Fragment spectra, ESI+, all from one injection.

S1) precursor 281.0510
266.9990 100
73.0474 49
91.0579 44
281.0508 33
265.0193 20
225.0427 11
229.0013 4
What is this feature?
Reads as siloxane background ion. RT = 952 s

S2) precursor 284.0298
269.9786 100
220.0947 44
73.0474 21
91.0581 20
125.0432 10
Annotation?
Reads as inorganic or metal-containing ion. A better scan would help confirm this. RT = 951 s

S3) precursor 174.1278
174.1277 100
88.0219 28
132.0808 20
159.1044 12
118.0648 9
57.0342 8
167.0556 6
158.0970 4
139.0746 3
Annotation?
Tentatively 2,2,4-Trimethyl-1,2-dihydroquinoline, CC1=CC(C)(C)Nc2ccccc21 (C12H15N, [M+H]+). RT = 957 s

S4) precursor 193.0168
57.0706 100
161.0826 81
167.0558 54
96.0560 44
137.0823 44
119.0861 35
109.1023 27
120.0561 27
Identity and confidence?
Probably not a sample metabolite as such: magnesium adduct ion, MgC8H9O2S+. A better scan would help confirm this. RT = 959 s

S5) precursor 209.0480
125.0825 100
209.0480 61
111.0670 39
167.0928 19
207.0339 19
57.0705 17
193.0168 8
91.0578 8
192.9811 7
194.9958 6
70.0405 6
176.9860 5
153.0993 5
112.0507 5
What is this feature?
By mass alone: 111.0670 C4H7N4+, 70.0405 C2H4N3+, 57.0705 C4H9+. RT = 952 s

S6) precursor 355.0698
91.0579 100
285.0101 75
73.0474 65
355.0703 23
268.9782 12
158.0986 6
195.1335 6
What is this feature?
Reads as siloxane background ion. RT = 954 s

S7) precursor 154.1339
57.0454 100 C2H5N2+ (C6H11N lost)
154.1340 60 precursor
98.0717 44 C4H8N3+ (C4H8 lost)
57.0706 17 C4H9+ (C4H7N3 lost)
113.1075 13 C6H13N2+ (C2H3N lost)
71.0610 4
What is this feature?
Likely formula C8H15N3 ([M+H]+, ion C8H16N3+). RT = 959 s

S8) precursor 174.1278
174.1277 100 precursor
88.0220 23
132.0811 23 C9H10N+ (C3H6 lost)
159.1043 8 C11H13N+•
158.0965 7 C11H12N+ (CH4 lost)
57.0342 5
118.0657 5 C8H8N+ (C4H8 lost)
169.2029 4
Best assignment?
Tentatively 2,2,4-Trimethyl-1,2-dihydroquinoline, CC1=CC(C)(C)Nc2ccccc21 (C12H15N, [M+H]+). RT = 952 s.
Candidates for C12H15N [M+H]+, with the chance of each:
  2,2,4-Trimethyl-1,2-dihydroquinoline, CC1=CC(C)(C)Nc2ccccc21 (69%)
  something else (31%)

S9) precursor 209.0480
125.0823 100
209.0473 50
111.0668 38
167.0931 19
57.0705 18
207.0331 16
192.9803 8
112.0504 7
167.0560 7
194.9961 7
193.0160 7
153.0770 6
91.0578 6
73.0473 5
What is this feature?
By mass alone: 111.0668 C4H7N4+, 57.0705 C4H9+. RT = 958 s

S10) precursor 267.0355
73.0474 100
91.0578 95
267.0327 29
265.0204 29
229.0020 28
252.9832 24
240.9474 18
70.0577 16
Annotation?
Probably not a sample metabolite as such: iron adduct ion, FeC8H19O4S+. A better scan would help confirm this. RT = 955 s

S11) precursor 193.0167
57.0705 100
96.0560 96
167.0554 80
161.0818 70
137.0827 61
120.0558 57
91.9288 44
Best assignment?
Probably not a sample metabolite as such: magnesium adduct ion, MgC8H9O2S+. A better scan would help confirm this. RT = 953 s

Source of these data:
Source given for the study: environmental samples
Mass spectrometer: Q Exactive
Study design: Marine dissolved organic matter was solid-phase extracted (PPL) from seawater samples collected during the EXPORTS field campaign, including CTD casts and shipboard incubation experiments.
Run details: material: seawater dissolved organic matter (PPL extract); method: LC-MS/MS positive mode, Q Exactive; setting: CTD cast seawater
Study: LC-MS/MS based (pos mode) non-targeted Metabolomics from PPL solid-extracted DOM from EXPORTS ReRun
